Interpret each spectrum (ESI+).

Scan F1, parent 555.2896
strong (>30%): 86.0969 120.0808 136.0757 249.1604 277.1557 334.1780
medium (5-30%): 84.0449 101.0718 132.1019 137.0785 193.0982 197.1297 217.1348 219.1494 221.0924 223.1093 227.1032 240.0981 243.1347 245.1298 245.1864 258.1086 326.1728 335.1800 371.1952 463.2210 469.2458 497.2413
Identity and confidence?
Small ions: 101.0718 C4H9N2O+, 86.0969 C5H12N+, 84.0449 C4H6NO+. Possible markers: 86.0969 (leucine or isoleucine immonium). Eluted at 4.4 min.

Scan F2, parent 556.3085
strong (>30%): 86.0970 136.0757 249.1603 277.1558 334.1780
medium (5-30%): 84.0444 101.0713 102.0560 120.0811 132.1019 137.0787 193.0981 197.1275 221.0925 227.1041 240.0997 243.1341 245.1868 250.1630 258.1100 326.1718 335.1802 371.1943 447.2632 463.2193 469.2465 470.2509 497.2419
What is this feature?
Small ions: 120.0811 C8H10N+, 102.0560 C4H8NO2+, 101.0713 C4H9N2O+, 86.0970 C5H12N+. Possible markers: 120.0811 (phenylalanine immonium), 86.0970 (leucine or isoleucine immonium). Eluted at 4.4 min.

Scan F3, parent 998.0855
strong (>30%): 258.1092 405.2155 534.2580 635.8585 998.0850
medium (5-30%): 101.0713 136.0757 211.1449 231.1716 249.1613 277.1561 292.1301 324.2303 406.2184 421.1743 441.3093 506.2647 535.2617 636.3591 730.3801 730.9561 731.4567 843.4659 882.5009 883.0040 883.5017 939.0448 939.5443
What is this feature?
Small ions: 101.0713 C4H9N2O+. Eluted at 4.4 min.

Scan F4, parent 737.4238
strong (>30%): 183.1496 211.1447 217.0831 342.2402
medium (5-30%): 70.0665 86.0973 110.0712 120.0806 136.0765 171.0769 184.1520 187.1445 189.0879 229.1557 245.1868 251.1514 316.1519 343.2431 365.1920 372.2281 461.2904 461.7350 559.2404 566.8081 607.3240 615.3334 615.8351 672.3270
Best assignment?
Small ions: 86.0973 C5H12N+, 70.0665 C4H8N+. Eluted at 4.4 min.

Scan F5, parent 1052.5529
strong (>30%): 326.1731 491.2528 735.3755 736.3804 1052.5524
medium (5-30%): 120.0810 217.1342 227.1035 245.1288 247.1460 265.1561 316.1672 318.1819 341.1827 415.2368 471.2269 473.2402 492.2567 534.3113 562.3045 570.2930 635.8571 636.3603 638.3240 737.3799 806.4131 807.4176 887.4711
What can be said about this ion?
[M+H]+ of C55H73N9O12; a weak lead is CC(NC(=O)C(NC(=O)C(N)Cc1ccccc1)C(C)C)C(=O)N1CCCC1C(=O)NC(Cc1ccccc1)C(=O)N1CCCC1C(=O)NC(CCC(=O)O)C(=O)NC(C(=O)NC(Cc1ccccc1)C(=O)O)C(C)C or something close to it. Likely class: Carboxylic acids and derivatives. This scan alone may not settle the call. Estimated probability 0.61. Eluted at 4.4 min.
Peak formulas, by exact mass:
- 1052.5524: precursor
- 245.1288: C14H17N2O2+
- 217.1342: C13H17N2O+
- 120.0810: C8H10N+
Chance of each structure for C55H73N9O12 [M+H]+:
- CC(NC(=O)C(NC(=O)C(N)Cc1ccccc1)C(C)C)C(=O)N1CCCC1C(=O)NC(Cc1ccccc1)C(=O)N1CCCC1C(=O)NC(CCC(=O)O)C(=O)NC(C(=O)NC(Cc1ccccc1)C(=O)O)C(C)C: 61%
- not listed: 39%

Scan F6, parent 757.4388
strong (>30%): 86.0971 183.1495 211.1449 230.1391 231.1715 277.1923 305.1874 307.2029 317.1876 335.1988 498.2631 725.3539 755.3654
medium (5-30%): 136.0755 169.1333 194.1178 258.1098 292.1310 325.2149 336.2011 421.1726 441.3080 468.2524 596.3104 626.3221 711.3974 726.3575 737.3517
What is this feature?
Losses from the precursor: C2H6O to 711.3974. Small ions: 86.0971 C5H12N+. Possible markers: 86.0971 (leucine or isoleucine immonium). Eluted at 4.5 min.

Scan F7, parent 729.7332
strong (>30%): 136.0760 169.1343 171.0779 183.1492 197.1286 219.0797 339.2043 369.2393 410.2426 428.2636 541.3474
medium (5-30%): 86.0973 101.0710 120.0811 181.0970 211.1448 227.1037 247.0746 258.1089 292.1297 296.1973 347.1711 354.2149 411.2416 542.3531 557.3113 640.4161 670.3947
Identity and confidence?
Small ions: 120.0811 C8H10N+, 101.0710 C4H9N2O+, 86.0973 C5H12N+. Possible markers: 120.0811 (phenylalanine immonium), 86.0973 (leucine or isoleucine immonium). Eluted at 4.5 min.

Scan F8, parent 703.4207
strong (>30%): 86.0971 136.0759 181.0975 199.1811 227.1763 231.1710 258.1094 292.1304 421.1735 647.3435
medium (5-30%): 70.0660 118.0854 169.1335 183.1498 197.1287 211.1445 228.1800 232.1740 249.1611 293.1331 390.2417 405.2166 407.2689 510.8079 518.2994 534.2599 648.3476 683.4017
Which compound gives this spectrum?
Best ion formula, uncertain: C34H60KN6O7+. Another ion of the same compound would help confirm this. Estimated probability 0.52. Eluted at 4.5 min.
Peak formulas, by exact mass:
- 534.2599: C25H41KN3O7+
- 231.1710: C11H23N2O3+
- 227.1763: C12H23N2O2+
- 199.1811: C11H23N2O+
- 183.1498: C10H19N2O+
- 169.1335: C9H17N2O+
- 136.0759: C8H10NO+
- 118.0854: C5H12NO2+
- 86.0971: C5H12N+
- 70.0660: C4H8N+

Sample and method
Source: Mus musculus
Mass spectrometer: impact
Method: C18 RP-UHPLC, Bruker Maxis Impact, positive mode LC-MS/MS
